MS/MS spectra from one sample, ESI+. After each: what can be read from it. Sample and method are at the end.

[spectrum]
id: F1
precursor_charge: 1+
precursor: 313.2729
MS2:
57.0330:287 C3H5O+, 57.0694:999 C4H9+, 69.0693:207 C5H9+, 71.0849:543 C5H11+
81.0692:251 C6H9+, 85.1004:308 C6H13+, 95.0847:301 C7H11+, 283.0296:230
299.0609:615, 313.2729:334 C19H37O3+ precursor
Call: A weak lead: MG 16:0, C19H38O4, [M+H-H2O]+. (p = 0.62). Eluted at 12.8 min.

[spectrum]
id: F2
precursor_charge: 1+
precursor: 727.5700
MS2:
67.0537:28, 71.0722:69, 81.0692:31, 86.0956:526 C5H12N+
95.0847:32, 146.9807:999 C2H5NaO4P+, 522.5230:90, 544.5046:624 C36H66NO2+
668.4965:359 C36H72NNaO6P+, 727.5701:60 C39H81N2NaO6P+ precursor
Call: C39H81N2NaO6P+; most likely C39H81N2O6P as [M+Na]+. No structure assigned. (p = 0.90). Eluted at 12.8 min.

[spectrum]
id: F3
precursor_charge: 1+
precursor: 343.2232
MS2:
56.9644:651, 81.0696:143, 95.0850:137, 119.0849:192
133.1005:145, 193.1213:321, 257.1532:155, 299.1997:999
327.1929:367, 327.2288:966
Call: Ion formula probably C20H32NaO3+. This scan alone may not settle the call. Eluted at 13.0 min.

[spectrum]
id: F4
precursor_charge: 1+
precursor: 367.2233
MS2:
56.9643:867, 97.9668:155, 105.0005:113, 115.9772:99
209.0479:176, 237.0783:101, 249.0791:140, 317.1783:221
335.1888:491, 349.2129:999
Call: Ion formula probably C22H32NaO3+. This scan alone may not settle the call. Eluted at 12.9 min.

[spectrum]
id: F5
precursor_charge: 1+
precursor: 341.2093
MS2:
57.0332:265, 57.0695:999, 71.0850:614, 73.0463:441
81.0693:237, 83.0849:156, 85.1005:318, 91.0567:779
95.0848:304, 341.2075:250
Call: Low-mass fragments fit 95.0848 C7H11+, 85.1005 C6H13+, 83.0849 C6H11+, 81.0693 C6H9+, 71.0850 C5H11+, 57.0695 C4H9+, 57.0332 C3H5O+. No confident formula. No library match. Eluted at 12.8 min.

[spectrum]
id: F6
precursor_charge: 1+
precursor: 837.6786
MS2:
56.0490:61 C3H6N+, 71.0723:137, 86.0957:999 C5H12N+, 146.9808:881 C2H5NaO4P+
184.0723:126, 264.2679:48, 392.3867:68 C26H50NO+, 654.6138:991 C44H80NO2+
778.6061:305, 837.6795:46 C47H95N2NaO6P+ precursor
Call: Probably SM 42:1;O2, C47H95N2O6P, as [M+Na]+. (p = 0.81). Eluted at 12.9 min.

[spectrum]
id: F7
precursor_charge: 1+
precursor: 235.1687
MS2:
57.0694:999 C4H9+, 67.0536:113 C5H7+, 81.0692:175 C6H9+, 93.0690:157 C7H9+
95.0848:158 C7H11+, 105.0690:115 C8H9+, 119.0847:144 C9H11+, 133.1004:112 C10H13+
179.1058:484 C11H15O2+, 235.1684:995 C15H23O2+ precursor
Call: [M+H]+ of C15H22O2; a weak lead is 3,5-Ditert-butyl-4-hydroxybenzaldehyde, CC(C)(C)c1cc(C=O)cc(C(C)(C)C)c1O or something close to it. (p = 0.52). Eluted at 12.8 min.
Candidates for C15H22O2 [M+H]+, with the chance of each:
  3,5-Ditert-butyl-4-hydroxybenzaldehyde, CC(C)(C)c1cc(C=O)cc(C(C)(C)C)c1O, p=0.26
  3,5-Di-tert-butylsalicylaldehyde, CC(C)(C)c1cc(C=O)c(O)c(C(C)(C)C)c1, p=0.12
  something else, p=0.62

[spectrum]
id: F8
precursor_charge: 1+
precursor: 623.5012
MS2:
57.0694:999 C4H9+, 67.0536:759 C5H7+, 71.0849:719 C5H11+, 79.0535:620 C6H7+
81.0691:751 C6H9+, 85.1004:439 C6H13+, 91.0534:866 C7H7+, 93.0691:560 C7H9+
95.0847:812 C7H11+, 131.0846:435 C10H11+
Call: Ion formula probably C41H67O4+. Eluted at 12.8 min.

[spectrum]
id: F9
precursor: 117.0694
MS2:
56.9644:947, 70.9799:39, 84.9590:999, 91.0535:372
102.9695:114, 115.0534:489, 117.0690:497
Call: Ion formula probably C9H9+. The call may need more than this one scan. Much of the strong signal is not assigned to this ion. Eluted at 12.9 min.

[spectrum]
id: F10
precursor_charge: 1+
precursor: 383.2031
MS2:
57.0693:31 C4H9+ from *CCCC, 67.0535:25 C5H7+, 81.0691:101 C6H9+, 95.0846:53 C7H11+
109.1001:32 C8H13+, 267.1187:68 C12H20NaO5+, 281.1347:43 C13H22NaO5+, 327.1401:132 C14H24NaO7+
365.1771:29, 383.2030:999 C18H32NaO7+ precursor
Call: [M+Na]+ of C18H32O7, probably Tributyl citrate, CCCCOC(=O)CC(O)(CC(=O)OCCCC)C(=O)OCCCC. Likely class: Carboxylic acids and derivatives. This scan alone may not settle the call. (p = 0.83). Eluted at 12.8 min.
Candidates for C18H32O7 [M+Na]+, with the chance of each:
  Tributyl citrate, CCCCOC(=O)CC(O)(CC(=O)OCCCC)C(=O)OCCCC, p=0.83
  tris(2-methylpropyl) 2-hydroxypropane-1,2,3-tricarboxylate, CC(C)COC(=O)CC(O)(CC(=O)OCC(C)C)C(=O)OCC(C)C, p=0.06
  something else, p=0.11

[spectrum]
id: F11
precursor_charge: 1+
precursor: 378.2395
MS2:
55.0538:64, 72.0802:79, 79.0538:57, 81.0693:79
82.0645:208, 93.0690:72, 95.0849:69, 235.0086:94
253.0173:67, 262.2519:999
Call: Ion formula C18H37NO5P+; adduct and structure open. Eluted at 12.8 min.

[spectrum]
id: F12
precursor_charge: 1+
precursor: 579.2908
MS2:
181.0334:251 C5H9O7+, 184.0724:213 C9H12O4+•, 189.0148:203 C8H6NaO4+, 199.0441:208 C5H11O8+
301.1399:995 C16H22NaO4+, 302.1432:999, 311.0391:211, 312.0414:280
329.0499:241, 330.0515:342
Call: Ion formula probably C32H44NaO8+. This scan alone may not settle the call. (p = 0.84). Eluted at 12.8 min.

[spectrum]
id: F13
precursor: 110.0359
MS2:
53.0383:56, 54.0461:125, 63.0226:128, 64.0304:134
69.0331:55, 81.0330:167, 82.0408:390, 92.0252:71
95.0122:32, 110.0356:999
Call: Neutral losses: H2O to 92.0252, CO to 82.0408, CH2O2 to 64.0304. Low-mass fragments fit 95.0122 C5H3O2+, 81.0330 C5H5O+, 69.0331 C4H5O+, 63.0226 C5H3+, 53.0383 C4H5+. No confident formula. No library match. Eluted at 12.8 min.

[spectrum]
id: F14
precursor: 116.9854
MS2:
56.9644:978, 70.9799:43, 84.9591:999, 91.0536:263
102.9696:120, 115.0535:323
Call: Reads as inorganic or metal-containing ion. (p = 0.80). Eluted at 12.9 min.

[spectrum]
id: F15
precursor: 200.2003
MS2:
55.0538:80 C4H7+, 57.0694:407 C4H9+, 69.0693:52 C5H9+, 71.0486:44 C4H7O+
71.0849:77 C5H11+, 74.0594:121 C3H8NO+, 88.0750:367 C4H10NO+, 102.0906:209 C5H12NO+
116.1062:67 C6H14NO+, 200.2001:999 C12H26NO+ precursor
Call: [M+H]+ of C12H25NO; probably Dodecanamide, CCCCCCCCCCCC(N)=O or a near isomer. Likely class: Fatty Acyls. (p = 0.74). Eluted at 12.9 min.
Candidates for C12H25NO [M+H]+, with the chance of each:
  Dodecanamide, CCCCCCCCCCCC(N)=O, p=0.74
  something else, p=0.26

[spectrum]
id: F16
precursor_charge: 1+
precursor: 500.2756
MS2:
71.0723:88, 86.0956:999 C5H12N+, 93.0690:96 C7H9+, 95.0847:65 C7H11+
104.1062:137 C5H14NO+, 124.9989:223 C2H6O4P+, 163.0143:279 C5H8O4P+, 181.0249:94 C5H10O5P+
184.0721:104 C5H15NO4P+, 441.2386:116
Call: A weak lead: LPE 20:5, C25H42NO7P, [M+H]+. (p = 0.51). Eluted at 12.9 min.

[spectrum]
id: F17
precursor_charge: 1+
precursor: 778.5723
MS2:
67.0538:84 C5H7+, 71.0725:68, 81.0694:115 C6H9+, 83.0851:65 C6H11+
86.0959:434 C5H12N+, 95.0850:122 C7H11+, 146.9811:999, 184.0728:245 C5H15NO4P+
575.5018:96, 597.4840:220 C39H65O4+
Call: Ion formula probably C45H81NO7P+. This scan alone may not settle the call. (p = 0.79). Eluted at 12.9 min.

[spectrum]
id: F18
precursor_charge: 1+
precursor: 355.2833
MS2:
57.0695:801 C4H9+, 69.0693:373 C5H9+, 71.0850:446 C5H11+, 73.0462:769
81.0693:480 C6H9+, 83.0849:336 C6H11+, 91.0567:999, 95.0848:464 C7H11+
109.1003:277 C8H13+, 285.0086:689
Call: C21H39O4+; most likely C21H38O4 as [M+H]+. No structure assigned. (p = 0.94). Eluted at 12.9 min.

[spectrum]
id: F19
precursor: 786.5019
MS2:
60.0804:33, 86.0958:207 C5H12N+, 95.0849:28, 120.9654:106
124.9991:88, 146.9811:116 C2H5NaO4P+, 164.0076:87 C2H8NNaO4P+, 184.0727:999
185.0761:111, 645.4858:60
Call: Ion formula probably C43H74NNaO8P+. Likely class: Glycerophospholipids. (p = 0.77). Eluted at 12.9 min.

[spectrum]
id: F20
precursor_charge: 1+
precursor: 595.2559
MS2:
56.9646:207, 179.0010:178, 197.0114:294, 205.1104:173 C10H15FN2Na+
215.0219:101, 222.9907:644, 241.0011:863, 309.1361:193
335.1156:520, 353.1261:999
Call: Ion formula probably C34H37FN2NaO5+. This ion alone may not settle the call. (p = 0.64). Eluted at 12.8 min.

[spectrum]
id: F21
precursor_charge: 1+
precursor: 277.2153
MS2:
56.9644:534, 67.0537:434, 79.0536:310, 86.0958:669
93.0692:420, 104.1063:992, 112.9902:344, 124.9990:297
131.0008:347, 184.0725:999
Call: Low-mass fragments fit 93.0692 C7H9+, 86.0958 C5H12N+, 79.0536 C6H7+, 67.0537 C5H7+. No confident formula. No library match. Eluted at 12.9 min.

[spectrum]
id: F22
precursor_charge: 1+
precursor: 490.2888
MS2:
69.0693:49 C5H9+, 86.0958:249 C5H12N+, 95.0851:61 C7H11+, 104.1063:999 C5H14NO+
105.1097:290, 146.9809:269 C2H5NaO4P+, 184.0730:61, 286.2456:148
431.2145:98 C19H37NaO7P+, 432.2191:618
Call: A weak lead: LPC 14:0, C22H46NO7P, [M+Na]+. (p = 0.65). Eluted at 13.0 min.

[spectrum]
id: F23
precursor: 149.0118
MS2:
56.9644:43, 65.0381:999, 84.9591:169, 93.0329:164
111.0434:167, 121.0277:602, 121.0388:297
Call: Reads as calcium adduct ion (CaC3H9O4+). This scan alone may not settle the call. (p = 0.93). Eluted at 12.9 min.

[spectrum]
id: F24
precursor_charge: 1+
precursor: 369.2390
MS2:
81.0691:302 C6H9+, 95.0847:404 C7H11+, 109.1002:365 C8H13+, 135.1159:294 C10H15+
147.1159:466 C11H15+, 161.1315:366 C12H17+, 327.0770:999, 337.2038:236
351.2279:334 C22H32NaO2+, 369.2389:692 C22H34NaO3+ precursor
Call: C22H34NaO3+; most likely C22H34O3 as [M+Na]+. No structure assigned. (p = 0.77). Eluted at 13.0 min.

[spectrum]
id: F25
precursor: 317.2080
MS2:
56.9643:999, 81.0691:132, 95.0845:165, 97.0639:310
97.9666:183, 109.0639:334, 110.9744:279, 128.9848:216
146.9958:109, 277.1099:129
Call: Ion formula C18H30NaO3+; adduct and structure open. This ion alone may not settle the call. Eluted at 12.8 min.

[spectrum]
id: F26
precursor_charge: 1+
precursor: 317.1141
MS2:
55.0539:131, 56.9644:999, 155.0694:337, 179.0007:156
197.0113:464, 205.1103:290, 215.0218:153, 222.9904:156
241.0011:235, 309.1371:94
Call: Ion formula C16H22KO4+; adduct and structure open. This ion alone may not settle the call. Much of the strong signal is not assigned to this ion. Eluted at 12.8 min.

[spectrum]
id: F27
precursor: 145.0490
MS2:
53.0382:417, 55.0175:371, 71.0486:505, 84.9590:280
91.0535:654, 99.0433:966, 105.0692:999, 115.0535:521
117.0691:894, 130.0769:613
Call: Ion formula C6H9O4+; adduct and structure open. Eluted at 12.8 min.

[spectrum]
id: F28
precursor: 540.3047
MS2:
60.0804:48 C3H10N+, 85.0277:237 C4H5O2+, 86.0957:199 C5H12N+, 104.1062:999 C5H14NO+
146.9809:226 C2H5NaO4P+, 335.2571:40, 481.2313:475, 540.3047:57 C26H48NNaO7P+ precursor
Call: C26H48NNaO7P+; most likely C26H48NO7P as [M+Na]+. No structure assigned. Likely class: Glycerophospholipids. (p = 0.96). Eluted at 13.0 min.

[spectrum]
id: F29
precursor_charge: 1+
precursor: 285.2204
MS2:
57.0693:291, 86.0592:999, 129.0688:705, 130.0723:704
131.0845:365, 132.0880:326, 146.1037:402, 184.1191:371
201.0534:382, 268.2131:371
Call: Ion formula C20H29O+; adduct and structure open. This scan alone may not settle the call. Much of the strong signal is not assigned to this ion. Eluted at 12.9 min.

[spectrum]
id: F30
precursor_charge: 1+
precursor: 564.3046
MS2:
60.0802:27, 71.0723:23, 85.0276:21, 86.0956:221 C5H12N+
104.1061:999 C5H14NO+, 146.9807:221 C2H5NaO4P+, 359.2562:21, 381.2386:31
505.2305:423 C25H39NaO7P+, 564.3070:29 C28H48NNaO7P+ precursor
Call: A weak lead: LPC 20:5, C28H48NO7P, [M+Na]+. (p = 0.51). Eluted at 12.9 min.

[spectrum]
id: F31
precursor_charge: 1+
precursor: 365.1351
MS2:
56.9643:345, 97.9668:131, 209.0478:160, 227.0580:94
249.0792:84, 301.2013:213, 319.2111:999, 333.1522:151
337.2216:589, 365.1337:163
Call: Ion formula probably C20H22NaO5+. This scan alone may not settle the call. Much of the strong signal is not assigned to this ion. Eluted at 12.9 min.

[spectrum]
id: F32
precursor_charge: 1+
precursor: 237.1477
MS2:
55.0539:284 C4H7+, 67.0537:606 C5H7+, 73.0462:488, 81.0692:516 C6H9+
91.0566:433, 93.0692:542 C7H9+, 95.0849:405 C7H11+, 107.0848:401 C8H11+
121.1004:304 C9H13+, 223.0628:999
Call: C14H21O3+; most likely C14H20O3 as [M+H]+. No structure assigned. (p = 0.76). Eluted at 12.9 min.
Candidates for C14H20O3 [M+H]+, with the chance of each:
  3-[(E)-dec-1-enyl]furan-2,5-dione, CCCCCCCCC=CC1=CC(=O)OC1=O, p=0.10
  something else, p=0.90

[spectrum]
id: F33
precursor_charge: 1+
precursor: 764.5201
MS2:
57.0694:39, 60.0803:34, 67.0537:28, 86.0957:163 C5H12N+
91.0535:30, 124.9991:89 C2H6O4P+, 184.0727:999 C5H15NO4P+, 185.0760:144
186.0772:55, 625.5109:49
Call: Ion formula probably C43H75NO8P+. Likely class: Glycerophospholipids. (p = 0.76). Eluted at 12.8 min.

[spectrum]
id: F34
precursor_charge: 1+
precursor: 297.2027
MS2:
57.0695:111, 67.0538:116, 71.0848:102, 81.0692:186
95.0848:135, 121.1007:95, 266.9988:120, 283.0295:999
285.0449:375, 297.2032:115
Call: C15H30NaO4+; most likely C15H30O4 as [M+Na]+. No structure assigned. Eluted at 12.9 min.

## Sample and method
Organism: Homo sapiens
Instrument: Orbitrap Fusion Lumos
This injection: group: suite 3 material C; extract: cold ethanol protein precipitation; method: C18 HSS T3, positive mode; material: plasma (NIST RM 8231 suite)
Dataset: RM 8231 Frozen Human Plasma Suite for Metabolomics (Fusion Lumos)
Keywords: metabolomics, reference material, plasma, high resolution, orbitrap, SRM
